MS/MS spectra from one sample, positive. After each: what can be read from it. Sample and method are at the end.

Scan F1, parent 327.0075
57.070(59) C4H9+;
67.054(7) C5H7+;
98.984(100);
109.101(9) C8H13+;
127.112(33) C8H15O+;
153.070(3);
174.992(19);
226.217(6);
233.037(4);
251.001(5);
309.159(2)
Result: Ion formula probably C9H19Cl3O4P+. The spectrum may be mixed. It comes off at 1234 s. Collision energy 40.

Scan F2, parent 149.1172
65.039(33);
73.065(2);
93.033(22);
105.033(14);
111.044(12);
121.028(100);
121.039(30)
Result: Ion formula probably C7H17O3+. The spectrum may be mixed. It comes off at 1232 s. Collision energy 40.

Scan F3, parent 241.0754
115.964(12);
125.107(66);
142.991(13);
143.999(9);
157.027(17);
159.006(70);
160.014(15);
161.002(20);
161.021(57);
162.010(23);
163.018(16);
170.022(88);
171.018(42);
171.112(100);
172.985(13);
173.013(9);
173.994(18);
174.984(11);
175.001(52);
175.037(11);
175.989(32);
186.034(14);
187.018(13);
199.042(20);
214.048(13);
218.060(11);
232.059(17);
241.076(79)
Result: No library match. Formula: undetermined. Small ions: 125.107 C7H13N2+. The spectrum may be mixed. It comes off at 1234 s. Collision energy 40.

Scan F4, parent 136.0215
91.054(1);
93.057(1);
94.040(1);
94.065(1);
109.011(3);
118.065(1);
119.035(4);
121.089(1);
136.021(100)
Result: Ion formula probably C7H6NS+. The spectrum may be mixed. It comes off at 1230 s. Collision energy 40.

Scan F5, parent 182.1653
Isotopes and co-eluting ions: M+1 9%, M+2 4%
70.065(5) C4H8N+;
72.081(5) C4H10N+;
81.070(2);
95.085(3);
96.081(6) C6H10N+ (loss of C4H10N2);
97.076(14) C5H9N2+ (loss of C5H11N);
98.096(8) C6H12N+ (loss of C4H8N2);
111.092(19) C6H11N2+ (loss of C4H9N);
111.956(2);
116.972(5);
122.096(3);
124.099(3);
125.972(3);
139.123(100) C8H15N2+ (loss of C2H5N);
139.988(3);
140.082(2);
140.996(3);
155.971(2);
159.006(6);
172.986(5);
182.165(7) precursor
Result: Likely formula C10H19N3 ([M+H]+, ion C10H20N3+). It comes off at 1232 s. Collision energy 40.

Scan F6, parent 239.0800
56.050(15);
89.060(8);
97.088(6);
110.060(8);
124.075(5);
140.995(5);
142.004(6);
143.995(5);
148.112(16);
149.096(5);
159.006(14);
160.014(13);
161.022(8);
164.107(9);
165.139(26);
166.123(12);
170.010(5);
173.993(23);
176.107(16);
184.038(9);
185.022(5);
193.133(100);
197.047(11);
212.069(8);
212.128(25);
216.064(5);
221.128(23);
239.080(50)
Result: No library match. Formula: undetermined. Small ions: 164.107 C10H14NO+, 110.060 C6H8NO+, 89.060 C4H9O2+, 56.050 C3H6N+. The spectrum may be mixed. It comes off at 1231 s. Collision energy 40.

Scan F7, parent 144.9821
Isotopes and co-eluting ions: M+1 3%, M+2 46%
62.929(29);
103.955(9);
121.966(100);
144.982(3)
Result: Reads as inorganic or metal-containing ion. It comes off at 1235 s. Collision energy 40.

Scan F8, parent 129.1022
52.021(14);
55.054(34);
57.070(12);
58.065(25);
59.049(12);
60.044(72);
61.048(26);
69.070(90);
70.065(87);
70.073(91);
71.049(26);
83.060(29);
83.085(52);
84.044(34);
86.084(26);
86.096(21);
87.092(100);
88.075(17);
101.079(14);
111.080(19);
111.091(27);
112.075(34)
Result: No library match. Formula: undetermined. Precursor loses NH3 to 112.075, C2H2O to 87.092, C2H7N to 84.044. Small ions: 112.075 C6H10NO+, 111.091 C6H11N2+, 88.075 C4H10NO+, 87.092 C4H11N2+, 86.096 C5H12N+, 84.044 C4H6NO+, 83.085 C6H11+, 83.060 C4H7N2+, 71.049 C4H7O+, 70.065 C4H8N+, 69.070 C5H9+, 60.044 C2H6NO+, 59.049 C3H7O+, 58.065 C3H8N+, 57.070 C4H9+, 55.054 C4H7+. Possible markers: 86.096 (leucine or isoleucine immonium), 84.044 (glutamate or glutamine fragment), 70.065 (proline immonium). The spectrum may be mixed. It comes off at 1232 s. Collision energy 40.

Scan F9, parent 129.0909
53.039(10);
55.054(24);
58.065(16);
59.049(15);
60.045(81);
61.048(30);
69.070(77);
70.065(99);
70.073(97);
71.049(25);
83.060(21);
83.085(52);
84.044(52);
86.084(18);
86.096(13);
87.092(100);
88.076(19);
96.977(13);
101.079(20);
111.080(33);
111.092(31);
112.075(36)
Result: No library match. Formula: undetermined. Precursor loses H2O to 111.080, CH2O2 to 83.085, C2H4O2 to 69.070. Small ions: 111.080 C7H11O+, 88.076 C4H10NO+, 87.092 C4H11N2+, 84.044 C4H6NO+, 83.085 C6H11+, 83.060 C4H7N2+, 71.049 C4H7O+, 70.065 C4H8N+, 69.070 C5H9+, 60.045 C2H6NO+, 59.049 C3H7O+, 58.065 C3H8N+, 55.054 C4H7+, 53.039 C4H5+. Possible markers: 84.044 (glutamate or glutamine fragment), 70.065 (proline immonium). The spectrum may be mixed. It comes off at 1231 s. Collision energy 40.

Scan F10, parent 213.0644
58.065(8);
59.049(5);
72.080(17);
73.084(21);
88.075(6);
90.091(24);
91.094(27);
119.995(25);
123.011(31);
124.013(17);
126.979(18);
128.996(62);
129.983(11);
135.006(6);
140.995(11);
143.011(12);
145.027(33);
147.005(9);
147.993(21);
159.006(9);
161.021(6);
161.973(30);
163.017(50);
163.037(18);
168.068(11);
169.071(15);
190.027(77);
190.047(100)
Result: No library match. Formula: undetermined. Small ions: 90.091 C4H12NO+, 88.075 C4H10NO+, 72.080 C4H10N+, 59.049 C3H7O+, 58.065 C3H8N+. The spectrum may be mixed. It comes off at 1233 s. Collision energy 40.

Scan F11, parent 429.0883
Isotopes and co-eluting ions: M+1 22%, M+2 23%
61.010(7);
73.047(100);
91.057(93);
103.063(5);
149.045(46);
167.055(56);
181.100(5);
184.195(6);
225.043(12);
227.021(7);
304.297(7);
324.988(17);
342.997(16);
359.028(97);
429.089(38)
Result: Reads as siloxane background ion. It comes off at 1233 s. Collision energy 40.

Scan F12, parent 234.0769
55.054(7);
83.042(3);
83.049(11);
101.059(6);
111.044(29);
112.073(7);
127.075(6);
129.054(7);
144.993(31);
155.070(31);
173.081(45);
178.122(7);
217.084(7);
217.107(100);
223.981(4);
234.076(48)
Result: Ion formula probably C7H17NNaO4S+. The spectrum may be mixed. It comes off at 1233 s. Collision energy 40.

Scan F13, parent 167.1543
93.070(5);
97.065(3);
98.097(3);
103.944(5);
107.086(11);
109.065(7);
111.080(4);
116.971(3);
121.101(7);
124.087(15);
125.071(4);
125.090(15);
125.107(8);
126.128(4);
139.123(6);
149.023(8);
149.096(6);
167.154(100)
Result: Ion formula probably C10H19N2+. The spectrum may be mixed. It comes off at 1232 s. Collision energy 40.

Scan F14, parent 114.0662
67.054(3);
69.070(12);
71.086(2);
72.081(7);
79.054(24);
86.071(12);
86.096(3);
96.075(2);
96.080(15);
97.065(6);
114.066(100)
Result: Ion formula probably C4H8N3O+. The spectrum may be mixed. It comes off at 1236 s. Collision energy 40.

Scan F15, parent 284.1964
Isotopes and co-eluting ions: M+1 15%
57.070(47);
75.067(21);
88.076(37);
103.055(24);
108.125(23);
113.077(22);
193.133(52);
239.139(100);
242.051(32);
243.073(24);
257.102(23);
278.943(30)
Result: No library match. Tentative formulas, best first: C14H26N3O3+ 0.36. Precursor loses C2H7N to 239.139, C3H9NO2 to 193.133. Small ions: 88.076 C4H10NO+, 57.070 C4H9+. It comes off at 1232 s. Collision energy 40.

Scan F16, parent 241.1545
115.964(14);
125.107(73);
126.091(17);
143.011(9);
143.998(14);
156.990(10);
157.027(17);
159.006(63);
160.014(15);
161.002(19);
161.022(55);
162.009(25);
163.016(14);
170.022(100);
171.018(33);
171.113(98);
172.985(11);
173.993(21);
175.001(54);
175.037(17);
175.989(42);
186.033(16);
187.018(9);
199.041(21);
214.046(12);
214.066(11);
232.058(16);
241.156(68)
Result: Ion formula probably C12H21N2O3+. Much of the strong signal is not assigned to this ion. The spectrum may be mixed. It comes off at 1235 s. Collision energy 40.

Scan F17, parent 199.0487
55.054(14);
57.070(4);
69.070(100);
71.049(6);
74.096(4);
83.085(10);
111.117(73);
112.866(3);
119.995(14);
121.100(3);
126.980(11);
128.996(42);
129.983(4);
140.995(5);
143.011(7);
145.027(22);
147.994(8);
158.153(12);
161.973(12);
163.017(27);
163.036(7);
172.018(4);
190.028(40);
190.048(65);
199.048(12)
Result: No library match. Formula: undetermined. The spectrum may be mixed. It comes off at 1234 s. Collision energy 40.

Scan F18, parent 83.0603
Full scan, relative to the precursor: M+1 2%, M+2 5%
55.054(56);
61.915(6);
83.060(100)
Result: The ion is C4H7N2+. This scan alone may not settle the call. It comes off at 1234 s. Collision energy 40.

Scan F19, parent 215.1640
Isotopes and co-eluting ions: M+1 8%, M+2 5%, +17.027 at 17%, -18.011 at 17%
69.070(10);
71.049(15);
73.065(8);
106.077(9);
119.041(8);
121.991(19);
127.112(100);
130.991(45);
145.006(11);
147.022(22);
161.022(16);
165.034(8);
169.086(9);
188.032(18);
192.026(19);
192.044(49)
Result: Ion formula probably C12H23O3+. Much of the strong signal is not assigned to this ion. It comes off at 1231 s. Collision energy 40.

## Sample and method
Acquired on: Thermo Q Exactive HF-X Orbitrap
Study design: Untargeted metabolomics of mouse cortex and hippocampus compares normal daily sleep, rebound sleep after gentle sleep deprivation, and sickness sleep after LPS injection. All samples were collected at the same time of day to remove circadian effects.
Run type: pooled QC
Method: data-dependent MS/MS, positive mode
Run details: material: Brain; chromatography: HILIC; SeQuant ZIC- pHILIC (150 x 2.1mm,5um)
Data set: Balancing brain metabolic states during sickness and recovery sleep
